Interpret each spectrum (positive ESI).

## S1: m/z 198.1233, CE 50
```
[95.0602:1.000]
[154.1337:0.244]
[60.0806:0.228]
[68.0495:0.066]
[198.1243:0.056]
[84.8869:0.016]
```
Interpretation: Likely Hercynine, C[N+](C)(C)C(Cc1cnc[nH]1)C(=O)[O-] (C9H15N3O2, [M+H]+). (p = 0.71). It comes off at 666 s.
Peak formulas, by exact mass: 60.0806 = C3H10N+ protonated trimethylamine | 68.0495 = C4H6N+ | 95.0602 = C5H7N2+ | 154.1337 = C8H16N3+ loss of CO2 | 198.1243 = C9H16N3O2+ (precursor)
Structure candidates for C9H15N3O2 [M+H]+, most likely first: Hercynine, C[N+](C)(C)C(Cc1cnc[nH]1)C(=O)[O-]: 0.71 | not listed: 0.29

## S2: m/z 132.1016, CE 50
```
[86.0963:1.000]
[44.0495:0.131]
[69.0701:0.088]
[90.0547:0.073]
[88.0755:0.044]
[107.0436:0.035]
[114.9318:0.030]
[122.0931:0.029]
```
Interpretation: [M+H]+ of C6H13NO2; probably Leucine, CC(C)CC(N)C(=O)O or a near isomer. (p = 0.81). It comes off at 666 s.
Peak formulas, by exact mass: 44.0495 = C2H6N+ loss of C4H8O2 | 69.0701 = C5H9+ loss of CH5NO2 | 86.0963 = C5H12N+ loss of CH2O2 | 88.0755 = C4H10NO+ loss of C2H4O | 90.0547 = C3H8NO2+ loss of C3H6
Structure candidates for C6H13NO2 [M+H]+, most likely first: Leucine, CC(C)CC(N)C(=O)O: 0.81 | not listed: 0.19

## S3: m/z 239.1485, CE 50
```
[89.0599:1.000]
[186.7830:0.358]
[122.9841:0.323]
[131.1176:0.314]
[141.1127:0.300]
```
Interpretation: Ion C10H23O6+, likely [M+H]+ of C10H22O6; structure open. It comes off at 666 s.

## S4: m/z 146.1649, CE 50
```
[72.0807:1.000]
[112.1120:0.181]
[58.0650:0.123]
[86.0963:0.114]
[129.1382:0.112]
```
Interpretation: [M+H]+ of C7H19N3; probably spermidine, NCCCCNCCCN or a near isomer. Class: Organonitrogen compounds. (p = 0.83). It comes off at 666 s.
Peak formulas, by exact mass: 58.0650 = C3H8N+ loss of C4H12N2 | 72.0807 = C4H10N+ loss of C3H10N2 | 86.0963 = C5H12N+ loss of C2H8N2 | 129.1382 = C7H17N2+ loss of NH3
Structure candidates for C7H19N3 [M+H]+, most likely first: spermidine, NCCCCNCCCN: 0.48 | not listed: 0.52

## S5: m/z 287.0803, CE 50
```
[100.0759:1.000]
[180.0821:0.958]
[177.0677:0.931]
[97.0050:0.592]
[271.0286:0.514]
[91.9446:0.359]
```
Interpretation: Ion formula probably C9H21O6P2+. This scan alone may not settle the call. (p = 0.81) The spectrum may be mixed. It comes off at 666 s.
Peak formulas, by exact mass: 97.0050 = CH6O3P+ | 177.0677 = C7H14O3P+

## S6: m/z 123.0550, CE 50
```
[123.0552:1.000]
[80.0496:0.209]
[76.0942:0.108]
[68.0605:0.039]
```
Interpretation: Ion C6H7N2O+, likely [M+H]+ of C6H6N2O; structure open. (p = 0.83). It comes off at 667 s.
Peak formulas, by exact mass: 80.0496 = C5H6N+ loss of HNCO | 123.0552 = C6H7N2O+ (precursor)
Structure candidates for C6H6N2O [M+H]+, most likely first: Nicotinamide, NC(=O)c1cccnc1: 0.43 | Isonicotinamide, NC(=O)c1ccncc1: 0.10 | 4H-pyrrolo[1,2-e][1,2,5]oxadiazine, C1=NOc2cccn2C1: 0.07 | not listed: 0.40

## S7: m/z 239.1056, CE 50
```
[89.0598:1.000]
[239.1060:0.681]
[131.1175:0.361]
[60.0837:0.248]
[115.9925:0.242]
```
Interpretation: Ion formula probably C8H19N2O4S+. (p = 0.60) The spectrum may be mixed. It comes off at 667 s.
Peak formulas, by exact mass: 89.0598 = C4H9O2+ | 131.1175 = C6H15N2O+ | 239.1060 = C8H19N2O4S+ (precursor)
Structure candidates for C8H18N2O4S [M+H]+, most likely first: 4-(2-Hydroxyethyl)-1-piperazineethanesulfonic acid, O=S(=O)(O)CCN1CCN(CCO)CC1: 0.37 | not listed: 0.63

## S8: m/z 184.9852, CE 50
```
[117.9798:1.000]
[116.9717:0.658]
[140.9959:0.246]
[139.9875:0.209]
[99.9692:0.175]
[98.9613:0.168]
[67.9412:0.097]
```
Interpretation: Reads as inorganic or metal-containing ion. (p = 0.80). It comes off at 668 s.

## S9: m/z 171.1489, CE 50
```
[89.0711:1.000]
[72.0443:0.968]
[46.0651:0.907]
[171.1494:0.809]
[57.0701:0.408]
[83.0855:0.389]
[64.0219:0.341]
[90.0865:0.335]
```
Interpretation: Likely 3-Cyclohexyl-1,1-dimethylurea, CN(C)C(=O)NC1CCCCC1 (C9H18N2O, [M+H]+). (p = 0.88). It comes off at 668 s.
Peak formulas, by exact mass: 46.0651 = C2H8N+ | 57.0701 = C4H9+ | 72.0443 = C3H6NO+ loss of C6H13N | 83.0855 = C6H11+ (piece *C1CCCCC1) | 89.0711 = C3H9N2O+ loss of C6H10 | 171.1494 = C9H19N2O+ (precursor)
Structure candidates for C9H18N2O [M+H]+, most likely first: 3-Cyclohexyl-1,1-dimethylurea, CN(C)C(=O)NC1CCCCC1: 0.88 | not listed: 0.12

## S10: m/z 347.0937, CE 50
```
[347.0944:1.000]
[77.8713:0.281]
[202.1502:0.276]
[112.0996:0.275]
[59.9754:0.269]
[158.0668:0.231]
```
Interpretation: Composition C10H23N2O7S2+; not identified further. This scan alone may not settle the call. It comes off at 668 s.

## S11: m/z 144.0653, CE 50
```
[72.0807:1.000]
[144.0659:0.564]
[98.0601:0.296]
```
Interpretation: Ion C6H10NO3+, likely [M+H]+ of C6H9NO3; structure open. (p = 0.88) The spectrum may be mixed. It comes off at 668 s.
Peak formulas, by exact mass: 72.0807 = C4H10N+ loss of C2O3 | 98.0601 = C5H8NO+ loss of CH2O2 | 144.0659 = C6H10NO3+ (precursor)
Structure candidates for C6H9NO3 [M+H]+, most likely first: Trimethadione, CN1C(=O)OC(C)(C)C1=O: 0.23 | not listed: 0.77

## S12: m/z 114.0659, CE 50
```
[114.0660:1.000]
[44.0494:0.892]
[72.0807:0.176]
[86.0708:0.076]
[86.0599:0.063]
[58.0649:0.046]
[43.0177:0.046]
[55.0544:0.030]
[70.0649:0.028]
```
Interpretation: Likely Creatinine, CN1CC(=O)NC1=N (C4H7N3O, [M+H]+). (p = 0.87). It comes off at 669 s.
Peak formulas, by exact mass: 43.0177 = C2H3O+ loss of C2H5N3 | 44.0494 = C2H6N+ loss of C2H2N2O | 58.0649 = C3H8N+ loss of CN2O | 86.0708 = C3H8N3+ loss of CO | 114.0660 = C4H8N3O+ (precursor)
Structure candidates for C4H7N3O [M+H]+, most likely first: Creatinine, CN1CC(=O)NC1=N: 0.87 | not listed: 0.13

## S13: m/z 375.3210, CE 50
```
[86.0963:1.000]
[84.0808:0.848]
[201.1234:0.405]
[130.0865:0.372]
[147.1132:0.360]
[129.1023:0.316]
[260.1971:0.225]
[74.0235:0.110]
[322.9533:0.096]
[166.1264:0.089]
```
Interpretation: Composition C20H43N2O4+; not identified further. This scan alone may not settle the call. (p = 0.91) The spectrum may be mixed. It comes off at 669 s.
Peak formulas, by exact mass: 74.0235 = C2H4NO2+ | 84.0808 = C5H10N+ | 86.0963 = C5H12N+ | 129.1023 = C6H13N2O+ | 130.0865 = C6H12NO2+ | 147.1132 = C6H15N2O2+ | 201.1234 = C9H17N2O3+
Structure candidates for C20H39NO4 [M+NH4]+, most likely first: 3-hydroxytetradecanoyl leucine, CCCCCCCCCCCC(O)CC(=O)NC(CC(C)C)C(=O)O: 0.08 | pentyl 3-methyl-2-[methyl(octoxycarbonyl)amino]butanoate, CCCCCCCCOC(=O)N(C)C(C(=O)OCCCCC)C(C)C: 0.04 | not listed: 0.88

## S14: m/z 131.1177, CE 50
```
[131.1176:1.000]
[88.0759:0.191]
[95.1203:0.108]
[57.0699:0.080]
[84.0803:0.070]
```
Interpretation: Ion C6H15N2O+, likely [M+H]+ of C6H14N2O; structure open. (p = 0.85). It comes off at 669 s.
Peak formulas, by exact mass: 57.0699 = C4H9+ loss of C2H6N2O | 84.0803 = C5H10N+ loss of CH5NO | 88.0759 = C4H10NO+ loss of C2H5N | 131.1176 = C6H15N2O+ (precursor)
Structure candidates for C6H14N2O [M+H]+, most likely first: 1-Piperazineethanol, OCCN1CCNCC1: 0.06 | 2-(1-oxidopyrrolidin-1-ium-1-yl)ethanamine, NCC[N+]1([O-])CCCC1 (in silico): 0.04 | not listed: 0.90

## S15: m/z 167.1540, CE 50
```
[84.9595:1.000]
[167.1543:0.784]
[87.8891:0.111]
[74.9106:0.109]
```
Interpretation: Ion formula probably C10H19N2+. Much of the strong signal is not assigned to this ion. The spectrum may be mixed. It comes off at 669 s.

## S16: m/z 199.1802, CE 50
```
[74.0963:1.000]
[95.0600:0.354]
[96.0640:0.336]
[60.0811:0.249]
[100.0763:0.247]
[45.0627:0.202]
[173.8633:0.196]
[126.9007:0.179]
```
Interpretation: Ion C11H23N2O+, likely [M+H]+ of C11H22N2O; structure open. (p = 0.83) The spectrum may be mixed. It comes off at 669 s.
Peak formulas, by exact mass: 60.0811 = C3H10N+ | 74.0963 = C4H12N+ | 95.0600 = C5H7N2+ | 100.0763 = C5H10NO+ loss of C6H13N

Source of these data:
Source: Homo sapiens (uninfected)
MS platform: Thermo Orbitrap Exploris 240
Sample metadata: treatment: vehicle (DMSO); material: red blood cells; health: uninfected; time: 12 h; chromatography: HILIC; Atlantis Premier BEH Z-HILIC (100 x 2.1mm, 1.7um)
Title: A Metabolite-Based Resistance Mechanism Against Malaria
